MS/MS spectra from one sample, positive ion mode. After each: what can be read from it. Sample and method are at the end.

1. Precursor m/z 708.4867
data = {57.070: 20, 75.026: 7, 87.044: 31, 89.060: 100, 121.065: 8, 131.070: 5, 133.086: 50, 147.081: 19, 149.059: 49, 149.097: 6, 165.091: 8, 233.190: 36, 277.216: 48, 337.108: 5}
Likely Octoxynol-11, CC(C)(C)CC(C)(C)c1ccc(OCCOCCOCCOCCOCCOCCOCCOCCOCCOCCOCCO)cc1 (C36H66O12, [M+NH4]+). Class: Benzene and substituted derivatives. Elutes at 10.7 min.
Possible structures for C36H66O12 [M+NH4]+ (probability): Octoxynol-11, CC(C)(C)CC(C)(C)c1ccc(OCCOCCOCCOCCOCCOCCOCCOCCOCCOCCOCCO)cc1 (73%); CCCCCCCCc1ccc(OCCOCCOCCOCCOCCOCCOCCOCCOCCOCCOCCO)cc1 (3%); not listed (24%)
Peak assignments: 277.216 C18H29O2+; 233.190 C16H25O+; 165.091 C10H13O2+; 149.097 C10H13O+; 149.059 C9H9O2+; 147.081 C10H11O+; 133.086 C6H13O3+; 131.070 C6H11O3+; 121.065 C8H9O+; 89.060 C4H9O2+; 87.044 C4H7O2+; 57.070 C4H9+

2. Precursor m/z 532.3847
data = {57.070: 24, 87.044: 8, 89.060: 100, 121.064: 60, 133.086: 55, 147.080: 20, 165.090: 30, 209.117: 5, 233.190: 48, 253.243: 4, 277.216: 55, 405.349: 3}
Likely CC(C)(C)CC(C)(C)c1ccc(OCCOCCOCCOCCOCCOCCOCCO)cc1 (C28H50O8, [M+NH4]+). Class: Benzene and substituted derivatives. Elutes at 10.8 min.
Possible structures for C28H50O8 [M+NH4]+ (probability): CC(C)(C)CC(C)(C)c1ccc(OCCOCCOCCOCCOCCOCCOCCO)cc1 (78%); not listed (22%)
Peak assignments: 277.216 C18H29O2+; 233.190 C16H25O+; 209.117 C12H17O3+; 165.090 C10H13O2+; 147.080 C10H11O+; 121.064 C8H9O+; 87.044 C4H7O2+; 57.070 C4H9+

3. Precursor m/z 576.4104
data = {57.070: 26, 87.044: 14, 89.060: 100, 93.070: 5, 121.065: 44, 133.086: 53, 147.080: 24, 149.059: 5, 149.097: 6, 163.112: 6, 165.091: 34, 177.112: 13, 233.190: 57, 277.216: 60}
[M+NH4]+ of C30H54O9; best candidate, uncertain: Anapoe-X-114, CC(C)(C)CC(C)(C)c1ccc(OCCOCCOCCOCCOCCOCCOCCOCCO)cc1. Elutes at 10.8 min.
Possible structures for C30H54O9 [M+NH4]+ (probability): Anapoe-X-114, CC(C)(C)CC(C)(C)c1ccc(OCCOCCOCCOCCOCCOCCOCCOCCO)cc1 (51%); CCCCCCCCc1ccc(OCCOCCOCCOCCOCCOCCOCCOCCO)cc1 (11%); not listed (38%)
Peak assignments: 277.216 C18H29O2+; 233.190 C16H25O+; 177.112 C8H17O4+; 165.091 C10H13O2+; 163.112 C11H15O+; 149.097 C10H13O+; 149.059 C9H9O2+; 147.080 C10H11O+; 133.086 C6H13O3+; 121.065 C8H9O+; 93.070 C7H9+; 89.060 C4H9O2+; 87.044 C4H7O2+; 57.070 C4H9+

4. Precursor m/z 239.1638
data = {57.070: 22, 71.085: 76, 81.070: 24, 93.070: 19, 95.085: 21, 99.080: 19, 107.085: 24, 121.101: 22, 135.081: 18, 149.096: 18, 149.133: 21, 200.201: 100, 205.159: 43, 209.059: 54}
Tentative composition C14H23O3+. This scan alone may not settle the call. Elutes at 10.5 min.
Peak assignments: 149.133 C11H17+ (loss of C3H6O3); 149.096 C10H13O+ (loss of C4H10O2); 135.081 C9H11O+ (loss of C5H12O2); 121.101 C9H13+ (loss of C5H10O3); 107.085 C8H11+ (loss of C6H12O3); 99.080 C6H11O+ (loss of C8H12O2); 95.085 C7H11+ (loss of C7H12O3); 93.070 C7H9+ (loss of C7H14O3); 81.070 C6H9+ (loss of C8H14O3); 71.085 C5H11+ (loss of C9H12O3); 57.070 C4H9+ (loss of C10H14O3)

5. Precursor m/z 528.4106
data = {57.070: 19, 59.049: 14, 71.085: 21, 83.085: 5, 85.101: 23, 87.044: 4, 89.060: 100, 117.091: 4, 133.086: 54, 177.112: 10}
Tentatively CCCCCCCCCCOCCOCCOCCOCCOCCOCCOCCOCCO or a related isomer (C26H54O9, [M+NH4]+). Class: Organooxygen compounds. Elutes at 10.6 min.
Possible structures for C26H54O9 [M+NH4]+ (probability): CCCCCCCCCCOCCOCCOCCOCCOCCOCCOCCOCCO (70%); not listed (30%)
Peak assignments: 177.112 C8H17O4+; 133.086 C6H13O3+; 117.091 C6H13O2+; 89.060 C4H9O2+; 87.044 C4H7O2+; 85.101 C6H13+; 83.085 C6H11+; 71.085 C5H11+; 59.049 C3H7O+; 57.070 C4H9+

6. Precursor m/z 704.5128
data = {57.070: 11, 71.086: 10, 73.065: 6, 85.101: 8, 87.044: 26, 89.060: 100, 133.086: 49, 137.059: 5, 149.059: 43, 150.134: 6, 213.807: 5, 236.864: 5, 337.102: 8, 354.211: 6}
Tentatively CCCCCCCCCCOCCOCCOCCOCCOCCOCCOCCOCCOCCOCCOCCOCCO or a related isomer (C34H70O13, [M+NH4]+). Class: Organooxygen compounds. Elutes at 10.7 min.
Possible structures for C34H70O13 [M+NH4]+ (probability): CCCCCCCCCCOCCOCCOCCOCCOCCOCCOCCOCCOCCOCCOCCOCCO (54%); not listed (46%)
Peak assignments: 354.211 C15H32NO8+; 149.059 C9H9O2+; 133.086 C6H13O3+; 89.060 C4H9O2+; 87.044 C4H7O2+; 85.101 C6H13+; 73.065 C4H9O+; 71.086 C5H11+; 57.070 C4H9+

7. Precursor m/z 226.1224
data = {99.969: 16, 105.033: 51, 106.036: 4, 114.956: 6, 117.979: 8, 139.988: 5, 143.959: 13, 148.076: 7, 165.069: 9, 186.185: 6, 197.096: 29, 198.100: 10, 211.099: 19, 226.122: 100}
Tentatively [4-(dimethylamino)phenyl]-phenylmethanone, CN(C)c1ccc(C(=O)c2ccccc2)cc1 or a related isomer (C15H15NO, [M+H]+). Class: Benzene and substituted derivatives. Elutes at 10.6 min.
Possible structures for C15H15NO [M+H]+ (probability): [4-(dimethylamino)phenyl]-phenylmethanone, CN(C)c1ccc(C(=O)c2ccccc2)cc1 (34%); not listed (66%)
Peak assignments: 226.122 C15H16NO+ precursor; 211.099 C14H13NO+•; 197.096 C14H13O+ (loss of CH3N); 165.069 C13H9+ (loss of C2H7NO); 148.076 C9H10NO+ (loss of C6H6); 105.033 C7H5O+ (loss of C8H11N)

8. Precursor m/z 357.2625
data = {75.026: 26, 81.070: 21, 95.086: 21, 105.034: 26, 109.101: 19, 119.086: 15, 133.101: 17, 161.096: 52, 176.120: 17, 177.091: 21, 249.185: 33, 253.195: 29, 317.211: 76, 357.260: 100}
By mass alone: 133.101 C10H13+, 119.086 C9H11+, 109.101 C8H13+, 95.086 C7H11+, 81.070 C6H9+. No confident formula. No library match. Elutes at 10.7 min.

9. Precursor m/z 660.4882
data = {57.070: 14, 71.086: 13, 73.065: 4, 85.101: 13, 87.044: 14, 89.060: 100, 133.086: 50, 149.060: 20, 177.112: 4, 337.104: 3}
Tentatively CCCCCCCCCCOCCOCCOCCOCCOCCOCCOCCOCCOCCOCCOCCO or a related isomer (C32H66O12, [M+NH4]+). Class: Organooxygen compounds. Elutes at 10.7 min.
Possible structures for C32H66O12 [M+NH4]+ (probability): CCCCCCCCCCOCCOCCOCCOCCOCCOCCOCCOCCOCCOCCOCCO (60%); not listed (40%)
Peak assignments: 177.112 C8H17O4+; 149.060 C9H9O2+; 133.086 C6H13O3+; 89.060 C4H9O2+; 87.044 C4H7O2+; 85.101 C6H13+; 73.065 C4H9O+; 71.086 C5H11+; 57.070 C4H9+

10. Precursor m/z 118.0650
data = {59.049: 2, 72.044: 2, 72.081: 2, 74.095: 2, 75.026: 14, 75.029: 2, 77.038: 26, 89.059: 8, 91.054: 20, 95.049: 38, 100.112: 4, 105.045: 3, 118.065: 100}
Ion formula C8H8N+; adduct and structure open. Elutes at 10.7 min.

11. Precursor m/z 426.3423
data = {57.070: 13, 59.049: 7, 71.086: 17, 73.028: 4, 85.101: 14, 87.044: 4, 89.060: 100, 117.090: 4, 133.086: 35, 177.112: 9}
Tentatively CCCCCCCCCOCCOCCOCCOCCOCCOCCO or a related isomer (C21H44O7, [M+NH4]+). Class: Organooxygen compounds. Elutes at 10.6 min.
Possible structures for C21H44O7 [M+NH4]+ (probability): CCCCCCCCCOCCOCCOCCOCCOCCOCCO (37%); CC(C)CCCCCCOCCOCCOCCOCCOCCOCCO (in silico) (4%); not listed (59%)
Peak assignments: 177.112 C8H17O4+; 133.086 C6H13O3+; 89.060 C4H9O2+; 85.101 C6H13+; 73.028 C3H5O2+; 71.086 C5H11+; 59.049 C3H7O+; 57.070 C4H9+

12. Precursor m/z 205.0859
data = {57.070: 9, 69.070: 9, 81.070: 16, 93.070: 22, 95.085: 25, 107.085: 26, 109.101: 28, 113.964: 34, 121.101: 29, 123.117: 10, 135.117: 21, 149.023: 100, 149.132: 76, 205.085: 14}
[M+H-H2O]+ of C12H14O4; best candidate, uncertain: Monobutyl phthalate, CCCCOC(=O)c1ccccc1C(=O)O. Class: Benzene and substituted derivatives. Elutes at 10.6 min.
Possible structures for C12H14O4 [M+H-H2O]+ (probability): Monobutyl phthalate, CCCCOC(=O)c1ccccc1C(=O)O (54%); not listed (46%)
Peak assignments: 205.085 C12H13O3+ precursor; 149.023 C8H5O3+ (loss of C4H8); 121.101 C9H13+ (loss of C3O3); 107.085 C8H11+ (loss of C4H2O3); 93.070 C7H9+ (loss of C5H4O3); 81.070 C6H9+ (loss of C6H4O3); 69.070 C5H9+ (loss of C7H4O3); 57.070 C4H9+ (loss of C8H4O3)

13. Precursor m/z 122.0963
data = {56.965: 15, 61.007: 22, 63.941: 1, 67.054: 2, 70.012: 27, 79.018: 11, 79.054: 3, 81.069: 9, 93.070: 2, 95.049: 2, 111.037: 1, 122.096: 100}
Tentative composition C8H12N+. This ion alone may not settle the call. Elutes at 10.6 min.

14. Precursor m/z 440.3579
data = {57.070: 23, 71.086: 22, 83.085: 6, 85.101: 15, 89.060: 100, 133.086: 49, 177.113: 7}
Tentatively CCCCCCCCCCOCCOCCOCCOCCOCCOCCO or a related isomer (C22H46O7, [M+NH4]+). Class: Organooxygen compounds. Elutes at 10.6 min.
Possible structures for C22H46O7 [M+NH4]+ (probability): CCCCCCCCCCOCCOCCOCCOCCOCCOCCO (62%); CC(C)CCCCCCCOCCOCCOCCOCCOCCOCCO (6%); not listed (32%)
Peak assignments: 177.113 C8H17O4+; 133.086 C6H13O3+; 89.060 C4H9O2+; 85.101 C6H13+; 83.085 C6H11+; 71.086 C5H11+; 57.070 C4H9+

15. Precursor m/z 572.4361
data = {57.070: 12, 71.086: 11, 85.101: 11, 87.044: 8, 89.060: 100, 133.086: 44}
Tentatively CCCCCCCCCCOCCOCCOCCOCCOCCOCCOCCOCCOCCO or a related isomer (C28H58O10, [M+NH4]+). Class: Organooxygen compounds. Elutes at 10.7 min.
Possible structures for C28H58O10 [M+NH4]+ (probability): CCCCCCCCCCOCCOCCOCCOCCOCCOCCOCCOCCOCCO (53%); CC(C)CCCCCCCOCCOCCOCCOCCOCCOCCOCCOCCOCCO (4%); not listed (43%)
Peak assignments: 133.086 C6H13O3+; 89.060 C4H9O2+; 87.044 C4H7O2+; 85.101 C6H13+; 71.086 C5H11+; 57.070 C4H9+

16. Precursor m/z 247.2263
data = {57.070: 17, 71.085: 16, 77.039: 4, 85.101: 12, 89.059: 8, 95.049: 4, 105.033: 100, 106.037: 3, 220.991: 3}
Tentative composition C14H31O3+. Elutes at 10.7 min.

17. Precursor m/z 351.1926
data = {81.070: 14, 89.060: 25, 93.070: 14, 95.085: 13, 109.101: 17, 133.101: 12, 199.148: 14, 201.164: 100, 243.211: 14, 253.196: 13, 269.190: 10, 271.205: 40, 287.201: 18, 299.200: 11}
By mass alone: 133.101 C10H13+, 109.101 C8H13+, 95.085 C7H11+, 93.070 C7H9+, 89.060 C4H9O2+, 81.070 C6H9+. Commonly read as 89.060 (polyethylene glycol unit), though other structures fit. Tentative formulas, best first: C21H28NaO3+ 0.18. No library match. Elutes at 10.6 min.

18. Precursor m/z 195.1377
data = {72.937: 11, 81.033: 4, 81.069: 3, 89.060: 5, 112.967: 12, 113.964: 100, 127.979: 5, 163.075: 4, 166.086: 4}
Ion C12H19O2+, likely [M+H]+ of C12H18O2; structure open. Some main peaks are unassigned, so the spectrum may be mixed. Elutes at 10.6 min.

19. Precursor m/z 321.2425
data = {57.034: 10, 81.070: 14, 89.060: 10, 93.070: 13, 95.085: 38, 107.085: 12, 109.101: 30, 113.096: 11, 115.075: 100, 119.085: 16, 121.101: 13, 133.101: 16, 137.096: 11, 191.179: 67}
Ion C20H33O3+, likely [M+H]+ of C20H32O3; structure open. Elutes at 10.5 min.
Peak assignments: 191.179 C14H23+ (loss of C6H10O3); 137.096 C9H13O+ (loss of C11H20O2); 133.101 C10H13+ (loss of C10H20O3); 121.101 C9H13+; 119.085 C9H11+; 115.075 C6H11O2+; 113.096 C7H13O+; 109.101 C8H13+; 107.085 C8H11+; 95.085 C7H11+; 93.070 C7H9+; 81.070 C6H9+; 57.034 C3H5O+

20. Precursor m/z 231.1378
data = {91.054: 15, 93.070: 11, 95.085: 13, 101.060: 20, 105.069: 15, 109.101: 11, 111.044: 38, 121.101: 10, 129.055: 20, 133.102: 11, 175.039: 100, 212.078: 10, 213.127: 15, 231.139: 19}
Ion formula C15H19O2+; adduct and structure open. Elutes at 10.6 min.
Possible structures (probability): Atractylenolide III, C=C1CCCC2(C)CC3(O)OC(=O)C(C)=C3CC12 as [M+H-H2O]+ (26%); Atractylenolide I, C=C1CCCC2(C)C=C3OC(=O)C(C)=C3CC12 as [M+H]+ (3%); not listed (71%)
Peak assignments: 231.139 C15H19O2+ precursor; 213.127 C15H17O+ (loss of H2O); 133.102 C10H13+ (loss of C5H6O2); 121.101 C9H13+ (loss of C6H6O2); 111.044 C6H7O2+ (loss of C9H12); 109.101 C8H13+ (loss of C7H6O2); 105.069 C8H9+ (loss of C7H10O2); 101.060 C5H9O2+ (loss of C10H10); 95.085 C7H11+ (loss of C8H8O2); 93.070 C7H9+ (loss of C8H10O2); 91.054 C7H7+ (loss of C8H12O2)

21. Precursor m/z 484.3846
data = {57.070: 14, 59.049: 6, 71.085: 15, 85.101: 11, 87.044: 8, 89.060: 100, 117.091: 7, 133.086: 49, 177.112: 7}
Tentatively CCCCCCCCCCOCCOCCOCCOCCOCCOCCOCCO or a related isomer (C24H50O8, [M+NH4]+). Class: Organooxygen compounds. Elutes at 10.8 min.
Possible structures for C24H50O8 [M+NH4]+ (probability): CCCCCCCCCCOCCOCCOCCOCCOCCOCCOCCO (66%); not listed (34%)
Peak assignments: 177.112 C8H17O4+; 133.086 C6H13O3+; 117.091 C6H13O2+; 89.060 C4H9O2+; 87.044 C4H7O2+; 85.101 C6H13+; 71.085 C5H11+; 59.049 C3H7O+; 57.070 C4H9+

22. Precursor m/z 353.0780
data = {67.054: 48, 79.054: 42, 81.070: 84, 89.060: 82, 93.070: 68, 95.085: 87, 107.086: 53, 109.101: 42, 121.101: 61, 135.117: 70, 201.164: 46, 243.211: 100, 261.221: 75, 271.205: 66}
By mass alone: 135.117 C10H15+, 121.101 C9H13+, 109.101 C8H13+, 107.086 C8H11+, 95.085 C7H11+, 93.070 C7H9+, 89.060 C4H9O2+, 81.070 C6H9+, 79.054 C6H7+, 67.054 C5H7+. Commonly read as 89.060 (polyethylene glycol unit), though other structures fit. No confident formula. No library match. Elutes at 10.7 min.

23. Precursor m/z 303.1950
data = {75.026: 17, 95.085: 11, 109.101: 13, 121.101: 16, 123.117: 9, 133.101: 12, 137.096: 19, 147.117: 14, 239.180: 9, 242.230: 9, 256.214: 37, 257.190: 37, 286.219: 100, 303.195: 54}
Ion formula C19H27O3+; adduct and structure open. Elutes at 10.7 min.

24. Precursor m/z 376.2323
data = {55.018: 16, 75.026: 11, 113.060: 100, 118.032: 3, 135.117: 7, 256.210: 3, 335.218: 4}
By mass alone: 135.117 C10H15+, 55.018 C3H3O+. Tentative formulas, best first: C18H34NO7+ 0.34; C22H34NO2S+ 0.18. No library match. Elutes at 10.6 min.

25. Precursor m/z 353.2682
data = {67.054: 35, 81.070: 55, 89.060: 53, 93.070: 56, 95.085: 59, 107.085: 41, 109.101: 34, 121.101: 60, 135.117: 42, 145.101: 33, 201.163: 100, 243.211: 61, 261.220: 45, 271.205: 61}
Ion formula C21H37O4+; adduct and structure open. Elutes at 10.6 min.
Peak assignments: 271.205 C19H27O+ (loss of C2H10O3); 261.220 C18H29O+ (loss of C3H8O3); 243.211 C18H27+ (loss of C3H10O4); 145.101 C11H13+; 135.117 C10H15+; 121.101 C9H13+; 109.101 C8H13+; 107.085 C8H11+; 95.085 C7H11+; 93.070 C7H9+; 81.070 C6H9+; 67.054 C5H7+

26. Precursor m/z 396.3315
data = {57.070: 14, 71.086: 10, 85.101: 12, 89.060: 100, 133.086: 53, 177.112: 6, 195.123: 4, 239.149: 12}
Tentatively 2-[2-[2-[2-(2-decoxyethoxy)ethoxy]ethoxy]ethoxy]ethanol, CCCCCCCCCCOCCOCCOCCOCCOCCO or a related isomer (C20H42O6, [M+NH4]+). Class: Organooxygen compounds. Elutes at 10.8 min.
Possible structures for C20H42O6 [M+NH4]+ (probability): 2-[2-[2-[2-(2-decoxyethoxy)ethoxy]ethoxy]ethoxy]ethanol, CCCCCCCCCCOCCOCCOCCOCCOCCO (52%); CCCCC(C)CCCCOCCOCCOCCOCCOCCO (6%); CCCCCCC(C)CCOCCOCCOCCOCCOCCO (5%); CC(C)CCCCCCCOCCOCCOCCOCCOCCO (4%); CCCCCC(C)CCCOCCOCCOCCOCCOCCO (4%); not listed (29%)
Peak assignments: 239.149 C10H23O6+ (loss of C10H23N); 177.112 C8H17O4+; 133.086 C6H13O3+; 89.060 C4H9O2+; 85.101 C6H13+; 71.086 C5H11+; 57.070 C4H9+

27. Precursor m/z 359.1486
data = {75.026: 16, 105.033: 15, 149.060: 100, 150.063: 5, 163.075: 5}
[M+H]+ of C20H22O6; best candidate, uncertain: Triethylene glycol dibenzoate, O=C(OCCOCCOCCOC(=O)c1ccccc1)c1ccccc1. Class: Benzene and substituted derivatives. Elutes at 10.7 min.
Possible structures for C20H22O6 [M+H]+ (probability): Triethylene glycol dibenzoate, O=C(OCCOCCOCCOC(=O)c1ccccc1)c1ccccc1 (59%); not listed (41%)
Peak assignments: 163.075 C10H11O2+ (loss of C10H12O4); 149.060 C9H9O2+; 105.033 C7H5O+

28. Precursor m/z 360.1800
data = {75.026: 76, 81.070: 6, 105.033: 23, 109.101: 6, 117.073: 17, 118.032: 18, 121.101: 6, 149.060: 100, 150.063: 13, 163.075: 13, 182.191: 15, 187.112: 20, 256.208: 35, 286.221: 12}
Tentative composition C20H26NO5+. Elutes at 10.7 min.

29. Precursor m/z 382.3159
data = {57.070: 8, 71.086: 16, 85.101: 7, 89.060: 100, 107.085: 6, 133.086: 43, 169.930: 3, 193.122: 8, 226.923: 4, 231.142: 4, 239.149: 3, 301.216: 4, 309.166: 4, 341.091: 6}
Tentatively 3,6,9,12,15-Pentaoxatetracosan-1-ol, CCCCCCCCCOCCOCCOCCOCCOCCO or a related isomer (C19H40O6, [M+NH4]+). Class: Organooxygen compounds. Elutes at 10.6 min.
Possible structures for C19H40O6 [M+NH4]+ (probability): 3,6,9,12,15-Pentaoxatetracosan-1-ol, CCCCCCCCCOCCOCCOCCOCCOCCO (37%); CCC(C)CCCCCOCCOCCOCCOCCOCCO (7%); CCCCCCC(C)COCCOCCOCCOCCOCCO (7%); CCCC(C)CCCCOCCOCCOCCOCCOCCO (5%); CCCCCC(C)CCOCCOCCOCCOCCOCCO (5%); not listed (39%)
Peak assignments: 193.122 C12H17O2+ (loss of C7H27NO4); 133.086 C6H13O3+; 107.085 C8H11+; 89.060 C4H9O2+; 85.101 C6H13+; 71.086 C5H11+; 57.070 C4H9+

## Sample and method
The study covers: Aspergillaceae sp., Meruliaceae sp.
Instrument: Q Exactive Plus
Material: unwetted wood shavings
Extract: 50/50 methanol/water
Study: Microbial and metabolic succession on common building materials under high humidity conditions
